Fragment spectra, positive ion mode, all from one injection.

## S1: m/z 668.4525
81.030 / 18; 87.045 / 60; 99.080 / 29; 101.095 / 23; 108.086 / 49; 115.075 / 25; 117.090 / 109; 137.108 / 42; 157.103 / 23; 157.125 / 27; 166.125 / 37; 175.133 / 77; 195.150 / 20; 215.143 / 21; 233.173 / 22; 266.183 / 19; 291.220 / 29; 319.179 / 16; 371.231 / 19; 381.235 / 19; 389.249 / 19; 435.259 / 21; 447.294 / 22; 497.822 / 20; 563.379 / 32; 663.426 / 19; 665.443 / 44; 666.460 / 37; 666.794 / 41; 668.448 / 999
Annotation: Low-mass fragments fit 137.108 C8H13N2+, 115.075 C6H11O2+. No formula scored well. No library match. Elutes at 8.8 min.

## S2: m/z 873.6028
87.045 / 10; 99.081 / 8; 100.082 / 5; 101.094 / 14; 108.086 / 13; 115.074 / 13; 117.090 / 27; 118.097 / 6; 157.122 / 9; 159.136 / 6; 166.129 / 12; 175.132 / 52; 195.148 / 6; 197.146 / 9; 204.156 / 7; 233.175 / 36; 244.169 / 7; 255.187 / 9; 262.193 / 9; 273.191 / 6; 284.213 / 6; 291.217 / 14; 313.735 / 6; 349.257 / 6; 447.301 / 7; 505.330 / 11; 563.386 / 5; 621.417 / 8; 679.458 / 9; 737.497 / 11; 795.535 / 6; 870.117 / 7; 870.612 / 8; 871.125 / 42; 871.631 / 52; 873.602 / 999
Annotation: Low-mass fragments fit 157.122 C9H17O2+, 118.097 C4H12N3O+, 99.081 C6H11O+, 87.045 C4H7O2+. No formula scored well. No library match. Elutes at 8.8 min.

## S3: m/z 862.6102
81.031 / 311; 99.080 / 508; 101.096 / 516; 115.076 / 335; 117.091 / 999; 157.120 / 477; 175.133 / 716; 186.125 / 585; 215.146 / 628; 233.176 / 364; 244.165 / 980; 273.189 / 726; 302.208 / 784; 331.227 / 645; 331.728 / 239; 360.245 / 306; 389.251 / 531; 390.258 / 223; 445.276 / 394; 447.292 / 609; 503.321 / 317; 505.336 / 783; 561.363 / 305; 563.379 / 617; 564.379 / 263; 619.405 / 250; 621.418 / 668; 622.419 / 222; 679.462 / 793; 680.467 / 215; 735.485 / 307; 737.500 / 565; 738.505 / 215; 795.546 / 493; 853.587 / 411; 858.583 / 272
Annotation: Low-mass fragments fit 117.091 C6H13O2+. No formula scored well. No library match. Elutes at 8.8 min.

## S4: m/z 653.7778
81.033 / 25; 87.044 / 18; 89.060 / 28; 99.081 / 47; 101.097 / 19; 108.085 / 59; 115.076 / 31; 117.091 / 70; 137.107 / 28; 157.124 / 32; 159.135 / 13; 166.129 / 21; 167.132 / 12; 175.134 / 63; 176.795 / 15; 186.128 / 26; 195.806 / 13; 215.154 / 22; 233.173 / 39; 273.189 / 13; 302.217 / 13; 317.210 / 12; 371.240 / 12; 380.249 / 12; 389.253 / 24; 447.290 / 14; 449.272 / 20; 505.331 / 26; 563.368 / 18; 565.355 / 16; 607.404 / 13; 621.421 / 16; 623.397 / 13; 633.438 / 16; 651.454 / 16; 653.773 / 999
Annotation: Low-mass fragments fit 137.107 C8H13N2+, 117.091 C6H13O2+, 89.060 C4H9O2+, 87.044 C4H7O2+. No formula scored well. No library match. Elutes at 8.8 min.

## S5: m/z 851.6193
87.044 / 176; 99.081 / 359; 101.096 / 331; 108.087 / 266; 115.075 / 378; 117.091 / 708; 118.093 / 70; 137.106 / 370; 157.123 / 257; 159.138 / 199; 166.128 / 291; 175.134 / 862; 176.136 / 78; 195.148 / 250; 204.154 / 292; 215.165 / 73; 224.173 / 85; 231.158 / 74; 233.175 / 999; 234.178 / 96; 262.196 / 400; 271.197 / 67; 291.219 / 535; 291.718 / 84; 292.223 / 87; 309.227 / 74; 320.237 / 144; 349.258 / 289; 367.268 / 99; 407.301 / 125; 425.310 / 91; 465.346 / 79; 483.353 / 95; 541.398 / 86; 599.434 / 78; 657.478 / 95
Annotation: Low-mass fragments fit 159.138 C9H19O2+, 157.123 C9H17O2+, 137.106 C8H13N2+, 117.091 C6H13O2+, 101.096 C6H13O+, 99.081 C6H11O+, 87.044 C4H7O2+. No formula scored well. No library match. Elutes at 8.8 min.

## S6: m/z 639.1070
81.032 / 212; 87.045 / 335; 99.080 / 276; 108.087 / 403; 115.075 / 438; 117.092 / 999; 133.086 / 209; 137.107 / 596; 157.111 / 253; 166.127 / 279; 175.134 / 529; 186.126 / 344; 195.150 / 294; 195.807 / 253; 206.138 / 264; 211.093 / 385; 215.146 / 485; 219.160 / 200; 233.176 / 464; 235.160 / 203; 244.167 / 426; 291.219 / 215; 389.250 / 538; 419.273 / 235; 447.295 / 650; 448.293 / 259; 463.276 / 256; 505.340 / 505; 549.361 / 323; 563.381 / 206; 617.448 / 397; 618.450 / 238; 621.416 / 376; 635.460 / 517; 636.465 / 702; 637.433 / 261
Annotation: Low-mass fragments fit 137.107 C8H13N2+, 133.086 C6H13O3+, 115.075 C6H11O2+. No formula scored well. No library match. Elutes at 8.8 min.

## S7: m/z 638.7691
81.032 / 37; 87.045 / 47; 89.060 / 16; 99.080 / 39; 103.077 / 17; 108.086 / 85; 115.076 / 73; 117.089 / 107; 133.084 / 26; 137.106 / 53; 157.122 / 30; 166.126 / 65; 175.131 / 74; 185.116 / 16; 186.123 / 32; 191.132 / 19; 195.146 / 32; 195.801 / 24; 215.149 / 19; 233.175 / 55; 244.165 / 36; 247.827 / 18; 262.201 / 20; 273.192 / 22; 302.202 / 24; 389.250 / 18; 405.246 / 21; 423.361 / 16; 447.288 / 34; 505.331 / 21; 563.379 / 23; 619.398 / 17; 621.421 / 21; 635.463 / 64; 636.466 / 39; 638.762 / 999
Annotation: Low-mass fragments fit 157.122 C9H17O2+, 137.106 C8H13N2+, 99.080 C6H11O+, 89.060 C4H9O2+. No formula scored well. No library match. Elutes at 8.8 min.

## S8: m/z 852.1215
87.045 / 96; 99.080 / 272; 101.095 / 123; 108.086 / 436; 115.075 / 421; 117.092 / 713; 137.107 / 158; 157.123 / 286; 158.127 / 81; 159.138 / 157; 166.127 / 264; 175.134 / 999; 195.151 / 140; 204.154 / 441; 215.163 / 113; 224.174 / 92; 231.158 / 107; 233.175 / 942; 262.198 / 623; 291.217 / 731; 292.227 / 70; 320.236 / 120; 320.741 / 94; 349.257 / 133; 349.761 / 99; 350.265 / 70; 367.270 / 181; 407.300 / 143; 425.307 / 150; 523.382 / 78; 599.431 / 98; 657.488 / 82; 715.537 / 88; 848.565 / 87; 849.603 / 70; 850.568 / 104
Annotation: Low-mass fragments fit 159.138 C9H19O2+, 137.107 C8H13N2+. No formula scored well. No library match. Elutes at 8.8 min.

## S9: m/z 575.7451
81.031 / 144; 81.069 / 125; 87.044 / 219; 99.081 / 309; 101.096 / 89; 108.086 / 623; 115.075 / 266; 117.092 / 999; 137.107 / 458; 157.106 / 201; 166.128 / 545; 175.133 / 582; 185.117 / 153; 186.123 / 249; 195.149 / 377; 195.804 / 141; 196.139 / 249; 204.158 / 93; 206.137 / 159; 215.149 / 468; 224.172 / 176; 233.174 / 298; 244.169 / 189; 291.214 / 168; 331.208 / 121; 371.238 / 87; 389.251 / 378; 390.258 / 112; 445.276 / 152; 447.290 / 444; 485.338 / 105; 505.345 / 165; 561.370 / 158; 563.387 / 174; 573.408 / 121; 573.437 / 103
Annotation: Low-mass fragments fit 137.107 C8H13N2+, 101.096 C6H13O+, 99.081 C6H11O+, 87.044 C4H7O2+. No formula scored well. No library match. Elutes at 8.8 min.

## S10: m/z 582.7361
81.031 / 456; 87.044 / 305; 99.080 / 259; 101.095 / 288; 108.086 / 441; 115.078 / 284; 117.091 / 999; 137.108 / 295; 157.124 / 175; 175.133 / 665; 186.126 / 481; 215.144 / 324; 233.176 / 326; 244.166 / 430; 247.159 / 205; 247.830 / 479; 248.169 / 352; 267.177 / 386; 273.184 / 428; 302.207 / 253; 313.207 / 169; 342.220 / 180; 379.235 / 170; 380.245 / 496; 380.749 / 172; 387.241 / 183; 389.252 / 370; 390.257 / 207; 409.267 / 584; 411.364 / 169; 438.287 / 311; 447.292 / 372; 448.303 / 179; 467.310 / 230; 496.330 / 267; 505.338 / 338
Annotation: Low-mass fragments fit 117.091 C6H13O2+, 99.080 C6H11O+, 87.044 C4H7O2+. No formula scored well. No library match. Elutes at 8.8 min.

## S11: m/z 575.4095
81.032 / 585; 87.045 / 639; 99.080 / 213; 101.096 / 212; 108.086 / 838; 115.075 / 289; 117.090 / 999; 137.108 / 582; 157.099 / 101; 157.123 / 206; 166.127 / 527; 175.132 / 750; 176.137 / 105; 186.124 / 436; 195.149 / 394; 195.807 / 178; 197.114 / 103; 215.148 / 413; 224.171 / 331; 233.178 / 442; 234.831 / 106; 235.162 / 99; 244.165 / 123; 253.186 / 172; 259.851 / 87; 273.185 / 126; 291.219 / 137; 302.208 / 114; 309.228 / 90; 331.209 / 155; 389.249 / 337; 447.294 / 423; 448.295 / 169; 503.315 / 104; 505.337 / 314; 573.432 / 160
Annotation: Low-mass fragments fit 137.108 C8H13N2+, 115.075 C6H11O2+, 101.096 C6H13O+, 99.080 C6H11O+. No formula scored well. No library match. Elutes at 8.8 min.

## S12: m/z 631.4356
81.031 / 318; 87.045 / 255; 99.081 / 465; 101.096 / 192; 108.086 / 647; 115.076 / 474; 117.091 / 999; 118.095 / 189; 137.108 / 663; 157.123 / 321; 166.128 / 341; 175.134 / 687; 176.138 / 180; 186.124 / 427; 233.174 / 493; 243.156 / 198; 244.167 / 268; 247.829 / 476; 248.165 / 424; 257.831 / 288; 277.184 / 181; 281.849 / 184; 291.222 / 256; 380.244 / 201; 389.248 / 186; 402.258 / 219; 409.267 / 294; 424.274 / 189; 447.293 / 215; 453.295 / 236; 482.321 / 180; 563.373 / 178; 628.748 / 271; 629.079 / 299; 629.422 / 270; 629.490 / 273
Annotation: Mass differences fit C5H8 to 563.373. Low-mass fragments fit 137.108 C8H13N2+, 117.091 C6H13O2+, 115.076 C6H11O2+. No formula scored well. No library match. Elutes at 8.8 min.

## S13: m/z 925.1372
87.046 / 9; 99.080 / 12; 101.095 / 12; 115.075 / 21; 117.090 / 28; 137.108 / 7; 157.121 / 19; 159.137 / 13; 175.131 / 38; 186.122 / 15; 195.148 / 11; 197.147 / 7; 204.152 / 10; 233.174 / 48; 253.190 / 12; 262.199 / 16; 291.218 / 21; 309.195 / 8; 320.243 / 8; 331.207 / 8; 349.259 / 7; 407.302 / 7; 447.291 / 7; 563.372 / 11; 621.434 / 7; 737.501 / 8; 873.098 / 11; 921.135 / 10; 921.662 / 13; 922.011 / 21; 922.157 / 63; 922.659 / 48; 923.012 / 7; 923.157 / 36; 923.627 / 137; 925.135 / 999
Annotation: Low-mass fragments fit 137.108 C8H13N2+, 115.075 C6H11O2+. No formula scored well. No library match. Elutes at 8.9 min.

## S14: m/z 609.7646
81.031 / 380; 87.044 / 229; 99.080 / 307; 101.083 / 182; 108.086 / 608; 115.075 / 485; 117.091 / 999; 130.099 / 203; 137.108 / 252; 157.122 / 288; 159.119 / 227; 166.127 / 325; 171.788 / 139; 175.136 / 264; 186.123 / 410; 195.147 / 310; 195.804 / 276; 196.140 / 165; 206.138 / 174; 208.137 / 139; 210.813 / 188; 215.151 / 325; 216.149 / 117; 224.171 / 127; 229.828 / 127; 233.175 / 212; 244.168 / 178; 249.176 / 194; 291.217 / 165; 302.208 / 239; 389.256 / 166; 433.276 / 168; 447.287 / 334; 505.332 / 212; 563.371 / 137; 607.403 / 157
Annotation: Low-mass fragments fit 117.091 C6H13O2+, 87.044 C4H7O2+. No formula scored well. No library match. Elutes at 8.9 min.

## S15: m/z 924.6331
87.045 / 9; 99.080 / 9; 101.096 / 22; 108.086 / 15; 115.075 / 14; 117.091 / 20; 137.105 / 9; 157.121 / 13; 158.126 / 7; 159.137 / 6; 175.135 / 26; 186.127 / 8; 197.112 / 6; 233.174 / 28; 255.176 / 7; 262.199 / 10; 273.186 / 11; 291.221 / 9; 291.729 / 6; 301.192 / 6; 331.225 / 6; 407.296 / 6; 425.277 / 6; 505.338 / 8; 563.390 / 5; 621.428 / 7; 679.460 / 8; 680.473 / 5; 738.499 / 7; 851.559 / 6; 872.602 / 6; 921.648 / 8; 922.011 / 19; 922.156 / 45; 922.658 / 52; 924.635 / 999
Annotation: Low-mass fragments fit 117.091 C6H13O2+, 115.075 C6H11O2+, 101.096 C6H13O+, 99.080 C6H11O+. No formula scored well. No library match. Elutes at 8.9 min.

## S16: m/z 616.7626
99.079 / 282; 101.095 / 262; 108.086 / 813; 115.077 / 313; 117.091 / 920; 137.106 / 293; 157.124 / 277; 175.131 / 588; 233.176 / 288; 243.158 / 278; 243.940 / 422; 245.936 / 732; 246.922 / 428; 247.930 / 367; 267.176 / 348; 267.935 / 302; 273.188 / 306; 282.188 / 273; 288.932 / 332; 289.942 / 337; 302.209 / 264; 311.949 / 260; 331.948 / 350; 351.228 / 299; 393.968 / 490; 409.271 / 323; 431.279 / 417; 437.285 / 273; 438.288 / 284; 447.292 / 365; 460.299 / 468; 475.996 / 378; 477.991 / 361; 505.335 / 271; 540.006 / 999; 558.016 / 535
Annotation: Reads as inorganic or metal-containing ion. This scan alone may not settle the call. Elutes at 8.9 min.
